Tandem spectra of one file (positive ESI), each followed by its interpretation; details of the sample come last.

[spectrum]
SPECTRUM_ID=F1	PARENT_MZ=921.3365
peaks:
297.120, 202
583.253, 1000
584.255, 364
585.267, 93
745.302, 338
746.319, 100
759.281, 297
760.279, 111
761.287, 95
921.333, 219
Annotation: Mass differences fit C6H10O5 to 759.281, C6H8O6 to 745.302. Tentative composition C42H58NaO21+. (p = 0.57). Retention time: 358 s.

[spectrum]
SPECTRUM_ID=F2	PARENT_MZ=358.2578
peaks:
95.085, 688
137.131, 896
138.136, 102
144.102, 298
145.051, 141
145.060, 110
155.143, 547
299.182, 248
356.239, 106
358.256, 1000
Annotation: Tentative composition C19H36NO5+. (p = 0.52). Retention time: 360 s.

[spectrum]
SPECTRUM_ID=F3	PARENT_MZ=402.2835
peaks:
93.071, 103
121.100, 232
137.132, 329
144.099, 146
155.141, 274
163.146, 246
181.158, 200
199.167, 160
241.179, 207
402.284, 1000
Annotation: Composition C21H40NO6+; not identified further. This scan alone may not settle the call. Retention time: 360 s.

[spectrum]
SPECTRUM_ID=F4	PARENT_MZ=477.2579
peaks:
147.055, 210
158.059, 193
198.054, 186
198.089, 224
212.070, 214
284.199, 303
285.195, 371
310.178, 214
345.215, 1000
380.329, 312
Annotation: Mass differences fit C5H8O4 to 345.215. Ion C25H37N2O7+, likely [M+H]+ of C25H36N2O7; structure open. This scan alone may not settle the call. (p = 0.76). Retention time: 361 s.

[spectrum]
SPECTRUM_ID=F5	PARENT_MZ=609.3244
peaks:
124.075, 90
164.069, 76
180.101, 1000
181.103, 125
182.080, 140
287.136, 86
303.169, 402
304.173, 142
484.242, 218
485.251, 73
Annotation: Ion C33H45N4O7+, likely [M+H]+ of C33H44N4O7; structure open. Likely class: Tetrapyrroles and derivatives. (p = 0.84). Retention time: 361 s.
Candidates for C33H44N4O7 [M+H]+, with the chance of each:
- CCC1=C(C)C(Cc2[nH]c(Cc3[nH]c(CC4NC(=O)C(C)=C4CCO)c(C)c3CCC(=O)O)c(CCC(=O)O)c2C)NC1=O (0.30)
- CC=C1C(=O)NC(Cc2[nH]c(Cc3[nH]c(=CC4NC(=O)C(C)C4CC)c(=CO)c3CCC(=O)O)c(CCC(=O)O)c2C)C1C (0.04)
- CCC1C(=O)NC(Cc2[nH]c(Cc3[nH]c(C=C4NC(=O)C(C)C4CC)c(C)c3CCC(=O)O)c(CCC(=O)O)c2C)C1=CO (0.04)
- something else (0.62)

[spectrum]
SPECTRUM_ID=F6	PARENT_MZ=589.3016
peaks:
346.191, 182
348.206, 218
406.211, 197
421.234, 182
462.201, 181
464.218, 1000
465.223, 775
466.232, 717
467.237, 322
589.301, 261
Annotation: Ion C33H41N4O6+, likely [M+H]+ of C33H40N4O6; structure open. Likely class: Tetrapyrroles and derivatives. (p = 0.86). Retention time: 365 s.
Candidates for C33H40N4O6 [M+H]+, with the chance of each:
- CC=C1C(=CC2=NC(=Cc3[nH]c(CC4NC(=O)C(CC)=C4C)c(C)c3CCC(=O)O)C(CCC(=O)O)=C2C)NC(=O)C1C (in silico) (0.13)
- something else (0.87)

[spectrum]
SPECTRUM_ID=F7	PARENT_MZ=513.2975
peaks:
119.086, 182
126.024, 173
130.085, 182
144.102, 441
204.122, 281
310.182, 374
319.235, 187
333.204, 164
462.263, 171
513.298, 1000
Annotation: Fragments with one fitting formula: 144.102 C7H14NO2+, 119.086 C9H11+. Retention time: 368 s.

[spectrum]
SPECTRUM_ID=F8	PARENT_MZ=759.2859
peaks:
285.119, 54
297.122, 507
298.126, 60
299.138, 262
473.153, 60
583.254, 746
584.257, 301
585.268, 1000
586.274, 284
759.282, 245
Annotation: Mass differences fit C6H8O6 to 583.254. Tentative composition C39H43N4O12+. (p = 0.54). Retention time: 371 s.

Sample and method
Listed for the study as a whole: Homo sapiens, Rattus norvegicus
Instrument: maXis
Preparation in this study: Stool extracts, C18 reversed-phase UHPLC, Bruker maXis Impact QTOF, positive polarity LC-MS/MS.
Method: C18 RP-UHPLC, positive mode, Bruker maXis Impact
Material: stool
Study: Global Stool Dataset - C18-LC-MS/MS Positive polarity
